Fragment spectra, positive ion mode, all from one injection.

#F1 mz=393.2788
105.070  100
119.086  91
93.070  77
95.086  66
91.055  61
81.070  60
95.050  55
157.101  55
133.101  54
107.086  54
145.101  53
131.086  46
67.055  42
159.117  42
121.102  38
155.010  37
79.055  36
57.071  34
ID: Likely formula C27H36O2 ([M+H]+, ion C27H37O2+). CE 27.5.
Candidates for C27H36O2 [M+H]+, with the chance of each: 0.37 3-hydroxy-10'-apo-alpha-carotenal, CC(C=CC=O)=CC=CC=C(C)C=CC=C(C)C=CC1C(C)=CC(O)CC1(C)C; 0.63 something else
Peak assignments: 57.071: C4H9+; 67.055: C5H7+; 79.055: C6H7+; 81.070: C6H9+; 91.055: C7H7+; 93.070: C7H9+; 95.050: C6H7O+; 95.086: C7H11+; 105.070: C8H9+; 107.086: C8H11+; 119.086: C9H11+; 121.102: C9H13+; 131.086: C10H11+; 133.101: C10H13+; 145.101: C11H13+; 157.101: C12H13+; 159.117: C12H15+

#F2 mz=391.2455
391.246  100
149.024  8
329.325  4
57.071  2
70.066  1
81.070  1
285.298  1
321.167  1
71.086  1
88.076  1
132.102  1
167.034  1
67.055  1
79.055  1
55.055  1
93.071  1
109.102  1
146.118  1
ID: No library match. No confident formula. Small ions: 146.118 C7H16NO2+, 132.102 C6H14NO2+, 88.076 C4H10NO+, 81.070 C6H9+, 79.055 C6H7+, 70.066 C4H8N+. Possible markers: 70.066 (proline immonium). CE 27.5.

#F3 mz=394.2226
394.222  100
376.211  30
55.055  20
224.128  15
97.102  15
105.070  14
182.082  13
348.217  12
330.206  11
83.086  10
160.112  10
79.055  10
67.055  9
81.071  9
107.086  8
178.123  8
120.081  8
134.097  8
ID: Likely formula C21H31NO6 ([M+H]+, ion C21H32NO6+). CE 27.5.
Candidates for C21H31NO6 [M+H]+, with the chance of each: 0.21 C=CCOC(=O)C(CC(=O)O)N(C(=O)CCCC=CC)C(=O)CCCC=CC; 0.14 C=CCOC(=O)CC(C(=O)O)N(C(=O)CCCC=CC)C(=O)CCCC=CC; 0.13 CCC1C2C(CCCN3C(C4CCC(=O)O4)CCC23)OC12OC(=O)C(C)C2O (in silico); 0.52 something else
Peak assignments: 55.055: C4H7+; 67.055: C5H7+; 79.055: C6H7+; 81.071: C6H9+; 83.086: C6H11+; 97.102: C7H13+; 105.070: C8H9+; 107.086: C8H11+; 120.081: C8H10N+; 134.097: C9H12N+; 160.112: C11H14N+; 178.123: C11H16NO+; 182.082: C9H12NO3+; 224.128: C12H18NO3+; 330.206: C20H28NO3+ (loss of CH2O2 + H2O); 348.217: C20H30NO4+ (loss of CH2O2); 376.211: C21H30NO5+ (loss of H2O); 394.222: precursor

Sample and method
Organism listed for the study: Robinia pseudoacacia
Mass spectrometer: Q Exactive
Title: Reference metabolome of Robinia pseudoacacia, several tissues, redundant spectra removed
